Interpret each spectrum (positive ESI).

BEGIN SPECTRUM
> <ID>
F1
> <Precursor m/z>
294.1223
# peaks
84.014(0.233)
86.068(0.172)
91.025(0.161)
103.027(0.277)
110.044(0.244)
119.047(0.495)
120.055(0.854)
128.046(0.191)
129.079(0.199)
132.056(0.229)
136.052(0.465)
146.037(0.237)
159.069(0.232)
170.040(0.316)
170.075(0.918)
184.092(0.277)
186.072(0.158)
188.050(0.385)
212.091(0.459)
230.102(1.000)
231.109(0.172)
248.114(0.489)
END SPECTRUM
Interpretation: Low-mass fragments fit 132.056 C7H6N3+, 120.055 C6H6N3+. Formula: undetermined. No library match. Retention 80 s.

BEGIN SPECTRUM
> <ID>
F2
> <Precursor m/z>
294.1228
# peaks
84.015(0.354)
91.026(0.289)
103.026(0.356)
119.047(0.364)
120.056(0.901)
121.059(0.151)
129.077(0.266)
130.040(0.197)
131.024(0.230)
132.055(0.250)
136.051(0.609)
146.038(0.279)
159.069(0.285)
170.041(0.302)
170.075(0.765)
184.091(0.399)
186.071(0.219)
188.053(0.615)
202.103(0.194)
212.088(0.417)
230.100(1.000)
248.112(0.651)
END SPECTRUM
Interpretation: Low-mass fragments fit 132.055 C7H6N3+, 130.040 C7H4N3+, 120.056 C6H6N3+. Formula: undetermined. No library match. Retention 83 s.

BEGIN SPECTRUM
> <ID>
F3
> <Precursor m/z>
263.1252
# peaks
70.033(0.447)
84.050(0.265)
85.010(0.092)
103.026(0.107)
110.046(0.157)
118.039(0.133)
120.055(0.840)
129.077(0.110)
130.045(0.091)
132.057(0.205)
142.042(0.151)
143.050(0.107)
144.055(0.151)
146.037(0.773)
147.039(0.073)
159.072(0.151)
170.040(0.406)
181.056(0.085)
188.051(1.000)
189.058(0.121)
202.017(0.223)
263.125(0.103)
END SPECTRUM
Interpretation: Low-mass fragments fit 144.055 C8H6N3+, 120.055 C6H6N3+, 118.039 C6H4N3+. Formula: undetermined. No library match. Retention 85 s.

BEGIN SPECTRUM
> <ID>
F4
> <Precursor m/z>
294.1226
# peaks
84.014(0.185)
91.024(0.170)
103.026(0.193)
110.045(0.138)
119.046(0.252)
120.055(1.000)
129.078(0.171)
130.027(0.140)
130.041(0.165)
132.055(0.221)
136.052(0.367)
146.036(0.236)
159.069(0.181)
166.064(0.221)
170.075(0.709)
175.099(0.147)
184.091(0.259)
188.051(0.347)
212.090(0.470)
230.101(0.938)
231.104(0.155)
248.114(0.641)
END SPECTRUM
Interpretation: Low-mass fragments fit 132.055 C7H6N3+, 120.055 C6H6N3+. Formula: undetermined. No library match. Retention 85 s.

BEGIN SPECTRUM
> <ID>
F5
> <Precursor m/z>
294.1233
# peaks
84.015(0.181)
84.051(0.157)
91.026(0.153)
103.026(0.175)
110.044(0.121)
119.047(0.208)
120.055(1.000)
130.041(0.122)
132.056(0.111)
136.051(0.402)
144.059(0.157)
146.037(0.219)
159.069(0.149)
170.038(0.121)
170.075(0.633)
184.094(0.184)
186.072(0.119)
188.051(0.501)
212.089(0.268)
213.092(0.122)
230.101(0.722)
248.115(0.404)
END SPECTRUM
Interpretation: Formula: undetermined. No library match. Retention 87 s.

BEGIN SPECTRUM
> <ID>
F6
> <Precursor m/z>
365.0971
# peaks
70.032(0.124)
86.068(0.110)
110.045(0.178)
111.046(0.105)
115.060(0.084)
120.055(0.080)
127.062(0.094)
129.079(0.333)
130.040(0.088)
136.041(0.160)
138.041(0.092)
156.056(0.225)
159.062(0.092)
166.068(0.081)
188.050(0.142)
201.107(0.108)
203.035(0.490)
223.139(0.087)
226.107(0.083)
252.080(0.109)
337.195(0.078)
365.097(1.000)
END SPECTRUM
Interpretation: Low-mass fragments fit 130.040 C7H4N3+, 120.055 C6H6N3+. Formula: undetermined. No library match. Retention 89 s.

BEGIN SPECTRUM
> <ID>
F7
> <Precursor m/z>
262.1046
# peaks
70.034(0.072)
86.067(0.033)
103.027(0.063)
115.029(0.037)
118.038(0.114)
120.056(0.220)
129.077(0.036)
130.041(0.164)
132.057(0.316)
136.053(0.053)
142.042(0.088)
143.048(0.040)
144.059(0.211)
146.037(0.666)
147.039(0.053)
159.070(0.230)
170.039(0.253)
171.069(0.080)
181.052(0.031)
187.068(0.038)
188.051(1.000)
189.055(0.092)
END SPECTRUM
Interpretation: Tentative composition C10H12N7O2+. This scan alone may not settle the call. Much of the strong signal is not assigned to this ion. Retention 101 s.

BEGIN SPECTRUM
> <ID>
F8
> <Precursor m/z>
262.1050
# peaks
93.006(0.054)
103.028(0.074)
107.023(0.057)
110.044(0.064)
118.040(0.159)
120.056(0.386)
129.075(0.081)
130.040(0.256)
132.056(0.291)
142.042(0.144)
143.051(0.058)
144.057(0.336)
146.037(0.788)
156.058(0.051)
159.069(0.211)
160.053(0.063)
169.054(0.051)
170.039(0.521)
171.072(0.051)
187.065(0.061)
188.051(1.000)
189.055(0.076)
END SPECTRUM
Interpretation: Tentative composition C10H12N7O2+. This scan alone may not settle the call. Retention 105 s.

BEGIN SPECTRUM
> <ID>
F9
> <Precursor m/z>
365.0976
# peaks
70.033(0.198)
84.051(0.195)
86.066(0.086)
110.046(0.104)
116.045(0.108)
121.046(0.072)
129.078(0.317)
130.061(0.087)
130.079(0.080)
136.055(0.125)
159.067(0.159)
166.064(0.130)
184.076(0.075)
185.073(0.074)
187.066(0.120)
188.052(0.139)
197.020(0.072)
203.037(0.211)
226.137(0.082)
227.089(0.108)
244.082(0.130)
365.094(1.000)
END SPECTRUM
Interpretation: Formula: undetermined. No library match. Retention 108 s.

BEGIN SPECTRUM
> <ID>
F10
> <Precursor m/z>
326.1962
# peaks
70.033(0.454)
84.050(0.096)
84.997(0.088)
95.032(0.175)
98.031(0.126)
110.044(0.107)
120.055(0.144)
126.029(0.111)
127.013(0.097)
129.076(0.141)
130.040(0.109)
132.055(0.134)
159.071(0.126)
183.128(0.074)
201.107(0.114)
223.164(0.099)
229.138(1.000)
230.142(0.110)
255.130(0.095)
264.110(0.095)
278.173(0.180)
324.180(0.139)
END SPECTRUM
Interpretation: Low-mass fragments fit 132.055 C7H6N3+, 130.040 C7H4N3+, 120.055 C6H6N3+. Formula: undetermined. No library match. Retention 111 s.

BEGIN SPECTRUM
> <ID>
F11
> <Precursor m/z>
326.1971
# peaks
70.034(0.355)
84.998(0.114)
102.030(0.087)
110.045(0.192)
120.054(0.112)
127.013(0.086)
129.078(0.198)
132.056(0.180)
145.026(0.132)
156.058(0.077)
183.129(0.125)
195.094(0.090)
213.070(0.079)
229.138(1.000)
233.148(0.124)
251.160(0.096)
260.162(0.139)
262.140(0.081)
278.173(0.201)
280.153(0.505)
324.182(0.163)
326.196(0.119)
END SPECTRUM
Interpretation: Low-mass fragments fit 132.056 C7H6N3+. Formula: undetermined. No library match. Retention 114 s.

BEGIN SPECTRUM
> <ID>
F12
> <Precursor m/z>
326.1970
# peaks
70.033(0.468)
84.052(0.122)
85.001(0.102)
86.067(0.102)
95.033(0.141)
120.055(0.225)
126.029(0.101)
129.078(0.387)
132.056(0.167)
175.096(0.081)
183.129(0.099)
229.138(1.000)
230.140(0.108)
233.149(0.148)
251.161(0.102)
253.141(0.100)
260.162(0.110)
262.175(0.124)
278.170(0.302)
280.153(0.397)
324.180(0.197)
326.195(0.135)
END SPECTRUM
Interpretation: Low-mass fragments fit 120.055 C6H6N3+. Formula: undetermined. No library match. Retention 115 s.

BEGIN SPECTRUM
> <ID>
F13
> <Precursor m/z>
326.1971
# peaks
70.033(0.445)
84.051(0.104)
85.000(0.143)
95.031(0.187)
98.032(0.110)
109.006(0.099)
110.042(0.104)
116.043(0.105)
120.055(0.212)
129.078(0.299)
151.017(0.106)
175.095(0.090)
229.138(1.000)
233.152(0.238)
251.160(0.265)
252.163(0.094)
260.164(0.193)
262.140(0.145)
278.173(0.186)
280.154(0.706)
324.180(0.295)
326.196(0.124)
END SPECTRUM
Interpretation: Precursor loses C2H6O to 280.154. Low-mass fragments fit 120.055 C6H6N3+. Formula: undetermined. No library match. Retention 117 s.

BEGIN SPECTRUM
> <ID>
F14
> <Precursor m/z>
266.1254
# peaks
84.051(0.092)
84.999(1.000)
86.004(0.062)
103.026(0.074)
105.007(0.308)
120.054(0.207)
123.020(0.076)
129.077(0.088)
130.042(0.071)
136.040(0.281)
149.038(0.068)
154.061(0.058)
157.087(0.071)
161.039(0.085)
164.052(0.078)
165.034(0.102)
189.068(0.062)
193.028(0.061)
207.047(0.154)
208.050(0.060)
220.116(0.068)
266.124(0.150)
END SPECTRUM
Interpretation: Low-mass fragments fit 157.087 C8H13O3+. Formula: undetermined. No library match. Retention 121 s.

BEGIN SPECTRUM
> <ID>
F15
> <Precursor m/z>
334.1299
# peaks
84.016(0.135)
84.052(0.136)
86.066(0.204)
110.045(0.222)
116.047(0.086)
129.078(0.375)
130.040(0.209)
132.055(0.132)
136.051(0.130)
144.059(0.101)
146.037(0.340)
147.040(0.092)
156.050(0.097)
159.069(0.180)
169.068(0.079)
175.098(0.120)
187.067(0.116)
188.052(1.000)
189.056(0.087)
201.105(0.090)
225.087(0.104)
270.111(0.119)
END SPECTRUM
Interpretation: Low-mass fragments fit 132.055 C7H6N3+. Formula: undetermined. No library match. Retention 125 s.

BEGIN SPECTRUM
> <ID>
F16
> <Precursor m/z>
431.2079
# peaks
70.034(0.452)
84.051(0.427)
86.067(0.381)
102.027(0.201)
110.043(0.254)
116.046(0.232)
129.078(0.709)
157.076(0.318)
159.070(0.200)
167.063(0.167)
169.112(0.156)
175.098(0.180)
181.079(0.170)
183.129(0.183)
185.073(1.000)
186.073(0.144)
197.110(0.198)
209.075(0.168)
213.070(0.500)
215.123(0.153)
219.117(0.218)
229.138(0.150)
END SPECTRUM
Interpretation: Low-mass fragments fit 157.076 C10H9N2+. Formula: undetermined. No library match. Retention 133 s.

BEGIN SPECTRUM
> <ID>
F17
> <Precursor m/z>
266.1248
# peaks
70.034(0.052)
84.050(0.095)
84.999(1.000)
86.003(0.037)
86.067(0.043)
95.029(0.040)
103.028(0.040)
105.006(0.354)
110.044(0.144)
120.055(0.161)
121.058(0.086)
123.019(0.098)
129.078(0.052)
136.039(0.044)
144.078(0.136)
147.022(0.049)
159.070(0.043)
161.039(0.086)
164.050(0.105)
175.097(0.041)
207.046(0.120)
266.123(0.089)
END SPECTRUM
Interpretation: Low-mass fragments fit 123.019 C5H3N2O2+, 120.055 C6H6N3+. Formula: undetermined. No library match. Retention 133 s.

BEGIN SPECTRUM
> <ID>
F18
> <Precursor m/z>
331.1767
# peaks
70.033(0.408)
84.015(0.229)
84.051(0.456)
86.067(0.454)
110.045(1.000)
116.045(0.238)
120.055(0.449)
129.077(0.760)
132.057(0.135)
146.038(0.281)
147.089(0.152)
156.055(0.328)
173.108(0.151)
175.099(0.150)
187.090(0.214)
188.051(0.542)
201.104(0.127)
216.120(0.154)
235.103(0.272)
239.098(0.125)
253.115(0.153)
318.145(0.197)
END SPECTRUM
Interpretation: Low-mass fragments fit 156.055 C9H6N3+, 120.055 C6H6N3+. Formula: undetermined. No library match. Retention 137 s.

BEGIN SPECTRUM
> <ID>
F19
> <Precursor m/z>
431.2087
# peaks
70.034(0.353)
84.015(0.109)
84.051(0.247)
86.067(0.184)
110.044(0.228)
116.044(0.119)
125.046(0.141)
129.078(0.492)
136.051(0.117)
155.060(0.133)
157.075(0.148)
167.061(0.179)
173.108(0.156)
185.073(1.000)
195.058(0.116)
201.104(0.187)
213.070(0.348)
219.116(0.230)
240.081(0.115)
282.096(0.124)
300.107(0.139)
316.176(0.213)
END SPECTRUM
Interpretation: Low-mass fragments fit 173.108 C11H13N2+, 157.075 C10H9N2+. Formula: undetermined. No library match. Retention 140 s.

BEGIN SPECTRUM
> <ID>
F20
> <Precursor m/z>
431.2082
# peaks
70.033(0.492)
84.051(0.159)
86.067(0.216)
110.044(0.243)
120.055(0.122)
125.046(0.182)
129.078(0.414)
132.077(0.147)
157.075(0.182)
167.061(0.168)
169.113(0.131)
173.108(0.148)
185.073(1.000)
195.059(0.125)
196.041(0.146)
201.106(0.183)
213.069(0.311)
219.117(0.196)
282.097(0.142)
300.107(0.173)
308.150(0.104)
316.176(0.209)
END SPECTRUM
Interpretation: Low-mass fragments fit 157.075 C10H9N2+, 120.055 C6H6N3+. Formula: undetermined. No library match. Retention 142 s.

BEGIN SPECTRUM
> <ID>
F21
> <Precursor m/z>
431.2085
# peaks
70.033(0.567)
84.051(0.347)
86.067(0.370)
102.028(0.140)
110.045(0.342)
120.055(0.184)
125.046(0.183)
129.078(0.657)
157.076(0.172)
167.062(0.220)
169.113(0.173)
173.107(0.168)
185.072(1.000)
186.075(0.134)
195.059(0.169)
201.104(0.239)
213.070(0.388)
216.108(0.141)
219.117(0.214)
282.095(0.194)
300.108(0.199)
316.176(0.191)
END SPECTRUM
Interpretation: Low-mass fragments fit 173.107 C11H13N2+, 157.076 C10H9N2+, 120.055 C6H6N3+. Formula: undetermined. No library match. Retention 143 s.

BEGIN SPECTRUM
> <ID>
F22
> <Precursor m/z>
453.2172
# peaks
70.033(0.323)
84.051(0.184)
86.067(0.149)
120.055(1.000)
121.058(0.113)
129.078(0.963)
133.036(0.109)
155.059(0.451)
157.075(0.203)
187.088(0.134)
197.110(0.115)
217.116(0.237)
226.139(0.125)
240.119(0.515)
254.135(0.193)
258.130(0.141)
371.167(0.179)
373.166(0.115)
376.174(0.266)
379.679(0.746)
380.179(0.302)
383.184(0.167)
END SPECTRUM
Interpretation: Low-mass fragments fit 157.075 C10H9N2+, 120.055 C6H6N3+. Formula: undetermined. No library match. Retention 148 s.

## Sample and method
Organism listed for the study: Several mushrooms species
MS platform: impact HD
This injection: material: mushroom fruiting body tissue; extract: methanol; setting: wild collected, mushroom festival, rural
Project: Mount Pisgah Mushrooms 2019 Samples
